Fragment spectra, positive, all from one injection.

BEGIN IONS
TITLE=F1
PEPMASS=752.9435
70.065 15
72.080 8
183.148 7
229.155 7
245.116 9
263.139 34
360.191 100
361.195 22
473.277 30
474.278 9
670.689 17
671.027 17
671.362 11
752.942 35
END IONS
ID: Low-mass fragments fit 72.080 C4H10N+, 70.065 C4H8N+. Formula: undetermined. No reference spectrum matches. Eluted at 428 s.

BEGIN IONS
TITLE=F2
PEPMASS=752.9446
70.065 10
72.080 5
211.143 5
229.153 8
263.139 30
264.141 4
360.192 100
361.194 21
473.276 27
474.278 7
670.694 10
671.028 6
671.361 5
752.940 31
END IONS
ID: Low-mass fragments fit 72.080 C4H10N+, 70.065 C4H8N+. Formula: undetermined. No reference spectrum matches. Eluted at 427 s.

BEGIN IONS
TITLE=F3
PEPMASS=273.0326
111.985 15 C4H2NOS+
129.995 5 C4H4NO2S+
144.044 100 C9H6NO+
145.047 11
273.032 11 C13H9N2O3S+ (precursor)
END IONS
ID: [M+H]+ of C13H8N2O3S, probably Indolokine A5, O=C(O)c1csc(C(=O)c2c[nH]c3ccccc23)n1. Likely class: Indoles and derivatives. Eluted at 427 s.
Ranked candidates for C13H8N2O3S [M+H]+: Indolokine A5, O=C(O)c1csc(C(=O)c2c[nH]c3ccccc23)n1 0.74 | 1H-indole-3-carbonyl 1,3-thiazole-4-carboxylate, O=C(OC(=O)c1c[nH]c2ccccc12)c1cscn1 0.03 | something else 0.23

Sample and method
Species: Burkholderia
Acquired on: impact
Run details: time: 48 h; strain: Burkholderia thailandensis E264; medium: LB; extract: solid-phase extraction
Data set: Burkholderia trimethoprim LB
Keywords: Burkholderia, Trimethoprim
Repository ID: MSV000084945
